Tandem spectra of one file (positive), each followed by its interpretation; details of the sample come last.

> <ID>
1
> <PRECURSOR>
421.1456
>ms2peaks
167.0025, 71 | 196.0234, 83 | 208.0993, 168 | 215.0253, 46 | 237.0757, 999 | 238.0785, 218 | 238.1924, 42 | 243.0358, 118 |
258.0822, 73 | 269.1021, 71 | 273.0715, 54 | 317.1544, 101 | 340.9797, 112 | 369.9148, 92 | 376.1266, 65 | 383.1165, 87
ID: Ranked ion formulas (unconfirmed): C16H25N2O11+ (74% of fragment height). Observed at 1.6 min.

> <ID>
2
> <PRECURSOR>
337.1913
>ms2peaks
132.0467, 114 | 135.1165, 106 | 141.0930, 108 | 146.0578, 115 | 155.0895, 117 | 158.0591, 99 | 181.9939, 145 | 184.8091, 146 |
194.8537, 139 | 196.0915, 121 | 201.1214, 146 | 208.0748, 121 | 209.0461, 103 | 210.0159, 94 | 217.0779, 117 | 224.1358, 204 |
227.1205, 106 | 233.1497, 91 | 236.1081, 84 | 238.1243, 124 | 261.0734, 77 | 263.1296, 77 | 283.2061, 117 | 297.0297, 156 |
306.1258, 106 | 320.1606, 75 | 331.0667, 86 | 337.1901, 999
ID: Best ion formula, uncertain: C21H25N2O2+. Much of the strong signal is not assigned to this ion. Observed at 2.0 min.

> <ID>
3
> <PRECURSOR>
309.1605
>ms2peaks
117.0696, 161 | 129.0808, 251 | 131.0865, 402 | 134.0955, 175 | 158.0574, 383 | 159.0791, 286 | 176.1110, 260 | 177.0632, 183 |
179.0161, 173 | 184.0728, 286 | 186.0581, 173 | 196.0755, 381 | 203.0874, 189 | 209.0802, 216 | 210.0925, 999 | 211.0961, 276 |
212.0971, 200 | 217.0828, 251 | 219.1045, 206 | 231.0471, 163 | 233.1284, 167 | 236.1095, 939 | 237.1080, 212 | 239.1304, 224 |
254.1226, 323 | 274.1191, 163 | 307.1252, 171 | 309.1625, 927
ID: Fragments: 233.1284 C13H17N2O2+, 210.0925 C14H12NO+, 196.0755 C13H10NO+, 134.0955 C9H12N+, 131.0865 C10H11+, 117.0696 C9H9+. Best ion formula, uncertain: C19H21N2O2+. Much of the strong signal is not assigned to this ion. Observed at 2.3 min.

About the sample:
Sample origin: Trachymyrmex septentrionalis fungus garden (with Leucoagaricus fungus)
Mass spectrometer: maXis
Sample: extract: dichloromethane-methanol 2:1; material: fungus garden; method: UPLC C18 reversed phase, maXis Q-TOF, ESI positive; health: healthy; latitude and longitude as deposited: 34.68 N, 78.60 W; setting: North Carolina (colony collection site)
Project: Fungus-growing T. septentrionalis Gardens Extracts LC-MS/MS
